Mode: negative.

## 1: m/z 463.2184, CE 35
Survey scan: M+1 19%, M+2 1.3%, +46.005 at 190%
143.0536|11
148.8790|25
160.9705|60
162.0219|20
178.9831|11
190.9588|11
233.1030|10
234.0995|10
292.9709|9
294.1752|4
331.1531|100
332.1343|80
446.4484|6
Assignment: Ion formula probably C21H35O11-. This ion alone may not settle the call. RT = 40.5 min

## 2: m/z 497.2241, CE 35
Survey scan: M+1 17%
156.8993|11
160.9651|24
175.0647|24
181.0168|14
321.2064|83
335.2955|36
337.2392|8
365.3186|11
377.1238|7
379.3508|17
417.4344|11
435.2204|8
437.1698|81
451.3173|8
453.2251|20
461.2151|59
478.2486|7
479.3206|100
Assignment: Ion formula probably C21H37O13-. This scan alone may not settle the call. Much of the strong signal is not assigned to this ion. RT = 40.6 min

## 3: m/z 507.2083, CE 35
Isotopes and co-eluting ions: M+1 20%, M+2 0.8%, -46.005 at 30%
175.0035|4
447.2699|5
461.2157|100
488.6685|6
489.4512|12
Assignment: Ion formula probably C22H35O13-. This ion alone may not settle the call. Much of the strong signal is not assigned to this ion. RT = 40.3 min

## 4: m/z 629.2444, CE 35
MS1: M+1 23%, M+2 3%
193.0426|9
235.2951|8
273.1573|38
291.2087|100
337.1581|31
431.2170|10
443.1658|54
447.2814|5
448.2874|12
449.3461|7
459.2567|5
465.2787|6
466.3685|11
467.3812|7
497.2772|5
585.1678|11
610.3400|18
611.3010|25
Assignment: Ion formula probably C29H41O15-. This scan alone may not settle the call. Much of the strong signal is not assigned to this ion. RT = 40.5 min

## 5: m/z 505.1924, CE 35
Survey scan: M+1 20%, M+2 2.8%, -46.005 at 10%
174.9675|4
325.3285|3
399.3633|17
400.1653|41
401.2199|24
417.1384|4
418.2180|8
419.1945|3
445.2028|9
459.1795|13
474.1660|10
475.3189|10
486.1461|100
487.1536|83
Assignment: Ion formula probably C22H33O13-. Much of the strong signal is not assigned to this ion. RT = 40.6 min

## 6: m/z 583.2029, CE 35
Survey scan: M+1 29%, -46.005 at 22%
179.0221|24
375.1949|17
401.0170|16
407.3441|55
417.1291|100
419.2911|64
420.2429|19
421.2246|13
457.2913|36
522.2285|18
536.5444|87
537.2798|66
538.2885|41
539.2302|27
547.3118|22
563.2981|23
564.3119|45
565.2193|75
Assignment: Ion formula probably C27H35O14-. This scan alone may not settle the call. Much of the strong signal is not assigned to this ion. RT = 40.6 min

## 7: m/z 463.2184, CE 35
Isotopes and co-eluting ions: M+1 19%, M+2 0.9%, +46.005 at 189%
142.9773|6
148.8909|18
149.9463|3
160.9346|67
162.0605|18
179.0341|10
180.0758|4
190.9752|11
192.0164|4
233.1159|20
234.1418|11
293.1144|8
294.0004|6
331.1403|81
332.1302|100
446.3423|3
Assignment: Ion formula probably C21H35O11-. This ion alone may not settle the call. RT = 40.4 min

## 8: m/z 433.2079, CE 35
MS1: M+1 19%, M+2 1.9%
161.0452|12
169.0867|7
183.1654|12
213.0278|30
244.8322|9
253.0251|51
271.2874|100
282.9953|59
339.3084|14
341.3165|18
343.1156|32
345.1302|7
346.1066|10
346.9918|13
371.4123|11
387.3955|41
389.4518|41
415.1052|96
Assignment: Ion formula probably C20H33O10-. This scan alone may not settle the call. Much of the strong signal is not assigned to this ion. RT = 40.2 min

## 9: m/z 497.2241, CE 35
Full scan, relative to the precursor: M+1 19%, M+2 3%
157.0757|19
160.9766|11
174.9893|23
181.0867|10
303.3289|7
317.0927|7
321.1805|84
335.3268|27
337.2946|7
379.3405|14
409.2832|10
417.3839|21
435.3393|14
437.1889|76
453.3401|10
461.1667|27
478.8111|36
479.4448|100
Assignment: Ion formula probably C21H37O13-. This scan alone may not settle the call. Much of the strong signal is not assigned to this ion. RT = 40.6 min

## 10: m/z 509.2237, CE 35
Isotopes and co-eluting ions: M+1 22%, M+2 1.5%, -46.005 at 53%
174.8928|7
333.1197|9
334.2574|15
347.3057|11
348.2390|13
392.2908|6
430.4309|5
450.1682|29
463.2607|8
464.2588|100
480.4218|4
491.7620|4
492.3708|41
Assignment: Ion formula probably C22H37O13-. Much of the strong signal is not assigned to this ion. RT = 40.4 min

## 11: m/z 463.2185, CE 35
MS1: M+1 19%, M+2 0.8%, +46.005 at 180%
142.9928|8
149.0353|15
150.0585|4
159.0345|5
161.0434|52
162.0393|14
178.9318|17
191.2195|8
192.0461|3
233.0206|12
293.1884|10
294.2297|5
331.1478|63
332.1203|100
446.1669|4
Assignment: Ion formula probably C21H35O11-. This ion alone may not settle the call. Much of the strong signal is not assigned to this ion. RT = 40.4 min

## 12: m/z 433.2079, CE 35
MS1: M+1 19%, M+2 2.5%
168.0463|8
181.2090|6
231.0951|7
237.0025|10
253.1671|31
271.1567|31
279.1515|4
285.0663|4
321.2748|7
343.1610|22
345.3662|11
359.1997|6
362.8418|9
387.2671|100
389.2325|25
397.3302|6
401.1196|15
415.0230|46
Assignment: Ion formula probably C20H33O10-. This scan alone may not settle the call. Much of the strong signal is not assigned to this ion. RT = 40.2 min

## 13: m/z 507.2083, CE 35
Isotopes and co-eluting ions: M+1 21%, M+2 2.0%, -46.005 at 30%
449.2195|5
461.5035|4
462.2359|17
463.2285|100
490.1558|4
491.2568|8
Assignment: Ion formula probably C22H35O13-. This ion alone may not settle the call. Much of the strong signal is not assigned to this ion. RT = 40.2 min

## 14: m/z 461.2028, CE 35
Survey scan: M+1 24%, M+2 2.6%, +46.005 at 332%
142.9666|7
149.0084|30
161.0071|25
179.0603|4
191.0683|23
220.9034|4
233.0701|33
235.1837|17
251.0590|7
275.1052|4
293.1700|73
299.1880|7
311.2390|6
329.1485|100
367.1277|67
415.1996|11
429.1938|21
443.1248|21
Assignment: Ion formula probably C21H33O11-. This scan alone may not settle the call. Much of the strong signal is not assigned to this ion. RT = 40.4 min

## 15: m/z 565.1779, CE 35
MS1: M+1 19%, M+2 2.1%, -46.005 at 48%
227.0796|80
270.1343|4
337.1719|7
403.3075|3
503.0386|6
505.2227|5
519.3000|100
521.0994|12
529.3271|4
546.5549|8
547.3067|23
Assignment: Ion formula probably C23H33O16-. This scan alone may not settle the call. Much of the strong signal is not assigned to this ion. RT = 40.7 min

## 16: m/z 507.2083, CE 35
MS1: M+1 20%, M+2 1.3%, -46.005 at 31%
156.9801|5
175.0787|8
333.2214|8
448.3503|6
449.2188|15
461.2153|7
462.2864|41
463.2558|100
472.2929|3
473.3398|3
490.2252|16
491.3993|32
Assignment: Ion formula probably C22H35O13-. This ion alone may not settle the call. Much of the strong signal is not assigned to this ion. RT = 40.2 min

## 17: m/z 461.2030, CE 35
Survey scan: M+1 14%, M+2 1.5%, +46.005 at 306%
143.0152|5
148.9304|14
160.9532|38
178.8697|7
191.0686|5
233.1664|9
293.0376|7
330.0862|7
331.1617|100 [C12H27O10-]
417.2765|7
445.2635|10
Assignment: Ion formula probably C21H33O11-. This scan alone may not settle the call. RT = 40.3 min

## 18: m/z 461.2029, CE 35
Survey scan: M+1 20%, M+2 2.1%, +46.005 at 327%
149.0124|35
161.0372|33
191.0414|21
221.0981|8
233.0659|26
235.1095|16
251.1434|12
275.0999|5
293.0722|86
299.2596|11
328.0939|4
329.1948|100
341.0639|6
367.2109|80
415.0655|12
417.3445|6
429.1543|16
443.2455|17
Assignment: Ion formula probably C21H33O11-. This scan alone may not settle the call. RT = 40.3 min

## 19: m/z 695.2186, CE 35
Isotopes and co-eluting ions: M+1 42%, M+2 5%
279.1211|4
294.1539|4
297.1006|8
309.1287|38 [C23H17O-]
312.2368|8
324.0908|28
327.1465|80
337.2491|5
339.1243|100 [C20H19O5-]
357.1841|3
650.5576|5
651.2662|29
Assignment: Ion formula probably C32H39O17-. RT = 40.0 min

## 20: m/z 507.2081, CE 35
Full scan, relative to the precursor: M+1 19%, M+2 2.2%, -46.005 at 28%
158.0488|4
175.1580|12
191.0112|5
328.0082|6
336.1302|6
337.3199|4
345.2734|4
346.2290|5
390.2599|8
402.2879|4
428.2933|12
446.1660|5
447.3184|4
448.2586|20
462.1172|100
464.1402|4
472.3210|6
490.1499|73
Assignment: Ion formula probably C22H35O13-. This ion alone may not settle the call. Much of the strong signal is not assigned to this ion. RT = 40.1 min

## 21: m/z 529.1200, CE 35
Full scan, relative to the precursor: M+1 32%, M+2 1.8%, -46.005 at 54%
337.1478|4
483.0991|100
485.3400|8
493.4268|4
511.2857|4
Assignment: Formula candidates: C30H20F3N2O2S- (54% of fragment height). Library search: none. RT = 40.2 min

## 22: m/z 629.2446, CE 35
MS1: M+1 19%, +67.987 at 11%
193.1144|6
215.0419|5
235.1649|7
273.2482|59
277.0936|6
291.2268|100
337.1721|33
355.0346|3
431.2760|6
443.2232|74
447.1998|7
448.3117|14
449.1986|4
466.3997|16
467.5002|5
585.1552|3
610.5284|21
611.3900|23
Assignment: Ion formula probably C29H41O15-. This scan alone may not settle the call. Much of the strong signal is not assigned to this ion. RT = 40.4 min

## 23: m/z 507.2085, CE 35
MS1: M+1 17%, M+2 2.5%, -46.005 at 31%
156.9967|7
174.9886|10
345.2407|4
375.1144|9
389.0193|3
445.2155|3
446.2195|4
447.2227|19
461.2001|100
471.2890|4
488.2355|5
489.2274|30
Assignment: Ion formula probably C22H35O13-. RT = 40.3 min

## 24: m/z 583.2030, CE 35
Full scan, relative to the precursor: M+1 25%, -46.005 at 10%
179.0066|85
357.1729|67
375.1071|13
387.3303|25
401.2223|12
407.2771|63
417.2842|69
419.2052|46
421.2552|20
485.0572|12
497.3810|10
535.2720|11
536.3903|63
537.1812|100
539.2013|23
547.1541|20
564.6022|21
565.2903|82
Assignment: Ion formula probably C27H35O14-. This scan alone may not settle the call. Much of the strong signal is not assigned to this ion. RT = 40.7 min

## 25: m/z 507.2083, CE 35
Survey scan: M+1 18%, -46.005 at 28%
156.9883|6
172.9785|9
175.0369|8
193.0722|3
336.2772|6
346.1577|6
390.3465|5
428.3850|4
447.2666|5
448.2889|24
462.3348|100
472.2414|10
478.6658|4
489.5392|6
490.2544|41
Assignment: Ion formula probably C22H35O13-. This ion alone may not settle the call. Much of the strong signal is not assigned to this ion. RT = 40.1 min

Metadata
Listed for the study as a whole: Petroselinum crispum, blank sample
Acquired on: LTQ-FT (Thermo Fisher Scientific)
This injection: cultivar: Paramount; tissue: shoot; treatment: greenhouse grown, 15N labeled; organism: Petroselinum crispum
Study: LC-MS analysis of parsley
